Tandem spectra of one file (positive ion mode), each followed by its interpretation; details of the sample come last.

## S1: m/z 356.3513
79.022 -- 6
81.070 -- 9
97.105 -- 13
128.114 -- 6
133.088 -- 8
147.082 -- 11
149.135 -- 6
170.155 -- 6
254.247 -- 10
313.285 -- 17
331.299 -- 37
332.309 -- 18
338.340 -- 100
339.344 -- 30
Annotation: Likely formula C22H45NO2 ([M+H]+, ion C22H46NO2+). RT 7.2 min.

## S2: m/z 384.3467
83.084 -- 6
97.101 -- 7 C7H13+
113.133 -- 8 C8H17+
123.121 -- 14
128.109 -- 6
142.122 -- 7 C8H16NO+
156.137 -- 6 C9H18NO+
181.123 -- 7 C11H17O2+
205.189 -- 8
210.092 -- 7
252.092 -- 6
296.289 -- 7
338.339 -- 100 C22H44NO+ (CH2O2 lost)
339.344 -- 15
Annotation: [M+H]+ of C23H45NO3; a weak lead is 4-hydroxy-1-octadecylpyrrolidine-2-carboxylic acid, CCCCCCCCCCCCCCCCCCN1CC(O)CC1C(=O)O or something close to it. RT 7.7 min.
Chance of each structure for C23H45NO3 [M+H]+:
- 13% 4-hydroxy-1-octadecylpyrrolidine-2-carboxylic acid, CCCCCCCCCCCCCCCCCCN1CC(O)CC1C(=O)O
- 87% none of these

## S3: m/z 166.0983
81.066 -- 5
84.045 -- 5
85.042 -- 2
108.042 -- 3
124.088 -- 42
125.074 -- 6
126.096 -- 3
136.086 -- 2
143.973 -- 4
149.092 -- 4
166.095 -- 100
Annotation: Neutral losses: C2H2O to 124.088. By mass alone: 136.086 C7H10N3+. RT 8.4 min.

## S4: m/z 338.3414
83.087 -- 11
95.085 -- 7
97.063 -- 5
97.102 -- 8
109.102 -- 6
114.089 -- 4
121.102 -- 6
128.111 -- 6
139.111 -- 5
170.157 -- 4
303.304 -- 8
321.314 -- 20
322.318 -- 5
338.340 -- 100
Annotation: The ion is C22H44NO+. This scan alone may not settle the call. RT 8.4 min.

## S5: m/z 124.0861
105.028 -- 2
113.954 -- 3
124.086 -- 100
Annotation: Best ion formula, uncertain: C6H10N3+. This scan alone may not settle the call. RT 7.0 min.

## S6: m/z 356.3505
84.082 -- 7
95.015 -- 10
97.100 -- 8 C7H13+
163.148 -- 8 C12H19+
181.157 -- 10
194.189 -- 8 C13H24N+
321.317 -- 7
331.297 -- 29
332.304 -- 16
338.291 -- 8
338.340 -- 100 C22H44NO+ (H2O lost)
339.353 -- 20
349.307 -- 9
354.320 -- 21
Annotation: Best ion formula, uncertain: C22H46NO2+. RT 7.2 min.

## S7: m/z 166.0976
124.086 -- 91 C6H10N3+ (C2H2O lost)
125.088 -- 7
136.088 -- 7
166.098 -- 100 C8H12N3O+ (precursor)
Annotation: Likely formula C8H11N3O ([M+H]+, ion C8H12N3O+). RT 7.3 min.
Chance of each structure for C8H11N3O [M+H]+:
- 7% CC(=O)Nc1cc(C)cc(N)n1 (in silico)
- 3% CC(=O)Nc1ccc(C)c(N)n1 (in silico)
- 90% none of these

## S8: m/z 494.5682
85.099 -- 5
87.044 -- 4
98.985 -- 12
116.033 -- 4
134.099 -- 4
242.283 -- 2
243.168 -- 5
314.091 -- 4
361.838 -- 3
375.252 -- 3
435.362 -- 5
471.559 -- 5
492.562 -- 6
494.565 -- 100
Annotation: Best ion formula, uncertain: C34H72N+. This scan alone may not settle the call. RT 8.0 min.

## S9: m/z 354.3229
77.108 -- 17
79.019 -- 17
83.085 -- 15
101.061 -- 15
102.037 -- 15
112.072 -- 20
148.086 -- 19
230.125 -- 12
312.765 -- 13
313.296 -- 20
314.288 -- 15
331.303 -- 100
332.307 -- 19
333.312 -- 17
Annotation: By mass alone: 148.086 C8H10N3+, 83.085 C6H11+. RT 6.9 min.

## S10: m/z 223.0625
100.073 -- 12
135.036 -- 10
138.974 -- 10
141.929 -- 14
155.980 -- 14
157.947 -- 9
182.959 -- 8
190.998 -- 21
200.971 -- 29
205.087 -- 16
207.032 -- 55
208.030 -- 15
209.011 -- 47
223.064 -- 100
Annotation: Reads as siloxane background ion. This scan alone may not settle the call. RT 8.1 min.

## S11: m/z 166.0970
83.053 -- 4
84.052 -- 5
124.087 -- 100 C6H10N3+ (C2H2O lost)
125.070 -- 12 C6H9N2O+ (C2H3N lost)
135.082 -- 4
138.085 -- 6
148.082 -- 4
150.064 -- 4
162.984 -- 5
166.097 -- 91 C8H12N3O+ (precursor)
Annotation: Likely formula C8H11N3O ([M+H]+, ion C8H12N3O+). Class: Organonitrogen compounds. This scan alone may not settle the call. RT 8.5 min.

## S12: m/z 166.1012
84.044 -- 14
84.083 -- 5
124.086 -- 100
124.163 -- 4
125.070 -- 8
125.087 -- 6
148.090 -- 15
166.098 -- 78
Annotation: Neutral losses: H2O to 148.090. RT 8.7 min.

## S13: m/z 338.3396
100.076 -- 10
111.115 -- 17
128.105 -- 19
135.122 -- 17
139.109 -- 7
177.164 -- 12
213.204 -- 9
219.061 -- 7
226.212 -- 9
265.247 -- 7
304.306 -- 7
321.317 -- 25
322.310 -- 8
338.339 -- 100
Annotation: The ion is C22H44NO+. This scan alone may not settle the call. RT 8.4 min.

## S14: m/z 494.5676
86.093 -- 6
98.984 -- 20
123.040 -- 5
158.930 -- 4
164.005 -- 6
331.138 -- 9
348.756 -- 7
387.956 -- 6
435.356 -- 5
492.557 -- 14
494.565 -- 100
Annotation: Best ion formula, uncertain: C34H72N+. This scan alone may not settle the call. RT 7.9 min.

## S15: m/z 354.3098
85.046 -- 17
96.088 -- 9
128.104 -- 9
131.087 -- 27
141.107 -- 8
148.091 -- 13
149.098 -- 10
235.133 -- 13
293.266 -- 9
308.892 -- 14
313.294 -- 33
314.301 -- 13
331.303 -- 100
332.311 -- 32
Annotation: Not annotated. RT 8.0 min.

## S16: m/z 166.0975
84.047 -- 4
124.086 -- 97 C6H10N3+ (C2H2O lost)
125.071 -- 5 C6H9N2O+ (C2H3N lost)
149.026 -- 3
166.096 -- 100 C8H12N3O+ (precursor)
Annotation: Likely formula C8H11N3O ([M+H]+, ion C8H12N3O+). RT 8.7 min.
Chance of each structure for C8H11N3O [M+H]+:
- 7% CC(=O)Nc1ccc(C)c(N)n1 (in silico)
- 3% CC(=O)Nc1nc(N)ccc1C (in silico)
- 3% CC(=O)Nc1cc(C)cc(N)n1 (in silico)
- 87% none of these

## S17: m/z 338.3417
83.085 -- 5 C6H11+
111.116 -- 3 C8H15+
114.090 -- 7 C6H12NO+
123.114 -- 3
125.134 -- 3
128.107 -- 3 C7H14NO+
135.115 -- 6
184.169 -- 3 C11H22NO+
198.183 -- 2
303.307 -- 3
304.308 -- 2
321.315 -- 16 C22H41O+ (NH3 lost)
322.318 -- 3
338.341 -- 100 C22H44NO+ (precursor)
Annotation: Tentatively the lipid FA 22:1 amide (C22H43NO, [M+H]+). This scan alone may not settle the call. RT 8.4 min.

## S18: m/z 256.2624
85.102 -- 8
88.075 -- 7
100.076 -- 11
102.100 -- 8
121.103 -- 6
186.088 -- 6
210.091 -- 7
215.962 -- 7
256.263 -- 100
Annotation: Likely formula C16H33NO ([M+H]+, ion C16H34NO+). RT 7.2 min.

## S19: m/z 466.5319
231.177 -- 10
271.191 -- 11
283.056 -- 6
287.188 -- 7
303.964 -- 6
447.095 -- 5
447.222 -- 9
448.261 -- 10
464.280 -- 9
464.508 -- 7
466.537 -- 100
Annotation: Best ion formula, uncertain: C32H68N+. This scan alone may not settle the call. RT 7.9 min.

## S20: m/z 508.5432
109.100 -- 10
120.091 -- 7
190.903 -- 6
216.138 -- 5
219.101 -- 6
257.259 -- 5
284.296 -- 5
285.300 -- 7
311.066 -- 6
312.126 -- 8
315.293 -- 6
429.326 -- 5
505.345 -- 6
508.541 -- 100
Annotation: Best ion formula, uncertain: C34H70NO+. This scan alone may not settle the call. RT 8.8 min.

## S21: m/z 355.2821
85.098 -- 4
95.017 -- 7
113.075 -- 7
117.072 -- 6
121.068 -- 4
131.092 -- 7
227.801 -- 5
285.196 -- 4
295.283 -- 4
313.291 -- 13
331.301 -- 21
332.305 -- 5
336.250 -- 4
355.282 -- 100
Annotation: The ion is C21H39O4+. This scan alone may not settle the call. RT 6.8 min.

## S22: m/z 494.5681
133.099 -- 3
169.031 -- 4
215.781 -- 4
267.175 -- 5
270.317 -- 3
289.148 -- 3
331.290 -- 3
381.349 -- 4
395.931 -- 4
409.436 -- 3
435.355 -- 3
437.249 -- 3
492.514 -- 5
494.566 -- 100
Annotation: Best ion formula, uncertain: C34H72N+. This scan alone may not settle the call. RT 8.6 min.

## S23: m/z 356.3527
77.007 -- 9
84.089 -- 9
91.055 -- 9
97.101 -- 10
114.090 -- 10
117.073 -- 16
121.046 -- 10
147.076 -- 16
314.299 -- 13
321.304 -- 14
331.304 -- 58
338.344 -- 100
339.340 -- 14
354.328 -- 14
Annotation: The ion is C22H46NO2+. This scan alone may not settle the call. RT 7.1 min.

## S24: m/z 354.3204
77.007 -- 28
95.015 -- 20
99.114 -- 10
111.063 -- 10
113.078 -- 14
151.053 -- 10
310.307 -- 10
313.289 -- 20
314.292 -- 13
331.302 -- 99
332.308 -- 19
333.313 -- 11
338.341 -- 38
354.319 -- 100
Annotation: No confident match or formula. RT 7.2 min.

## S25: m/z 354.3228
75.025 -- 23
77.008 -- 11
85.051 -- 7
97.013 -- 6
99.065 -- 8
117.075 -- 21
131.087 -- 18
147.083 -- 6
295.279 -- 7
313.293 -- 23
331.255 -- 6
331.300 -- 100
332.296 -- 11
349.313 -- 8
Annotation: Unassigned. RT 8.2 min.

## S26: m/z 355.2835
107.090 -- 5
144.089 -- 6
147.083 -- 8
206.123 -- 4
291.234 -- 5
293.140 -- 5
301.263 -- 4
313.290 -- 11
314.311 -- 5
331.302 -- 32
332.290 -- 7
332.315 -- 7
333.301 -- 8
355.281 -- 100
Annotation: The ion is C21H39O4+. This scan alone may not settle the call. RT 6.9 min.

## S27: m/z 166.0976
84.040 -- 4
124.087 -- 100 C6H10N3+ (C2H2O lost)
125.080 -- 4
137.165 -- 8
148.096 -- 13
149.069 -- 6
166.097 -- 98 C8H12N3O+ (precursor)
Annotation: Likely formula C8H11N3O ([M+H]+, ion C8H12N3O+). Class: Organonitrogen compounds. This scan alone may not settle the call. RT 8.5 min.
Chance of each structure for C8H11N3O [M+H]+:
- 7% N-(2,5-dimethylpyrimidin-4-yl)acetamide, CC(=O)Nc1nc(C)ncc1C (in silico)
- 6% N-(2,6-dimethylpyrimidin-4-yl)acetamide, CC(=O)Nc1cc(C)nc(C)n1 (in silico)
- 5% N-(4,6-dimethylpyrimidin-2-yl)acetamide, CC(=O)Nc1nc(C)cc(C)n1
- 82% none of these

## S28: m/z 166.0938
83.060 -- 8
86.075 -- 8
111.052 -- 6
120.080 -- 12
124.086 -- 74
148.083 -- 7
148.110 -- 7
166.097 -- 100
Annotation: By mass alone: 124.086 C6H10N3+, 83.060 C4H7N2+. RT 8.0 min.

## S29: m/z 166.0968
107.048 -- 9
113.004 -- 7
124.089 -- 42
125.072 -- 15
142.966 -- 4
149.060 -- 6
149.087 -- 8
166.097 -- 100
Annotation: Best ion formula, uncertain: C8H12N3O+. This scan alone may not settle the call. RT 7.0 min.

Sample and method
Acquired on: maXis
Study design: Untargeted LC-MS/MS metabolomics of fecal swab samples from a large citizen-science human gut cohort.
Run type: blank
Data set: AmericanGut3K dataset
Repository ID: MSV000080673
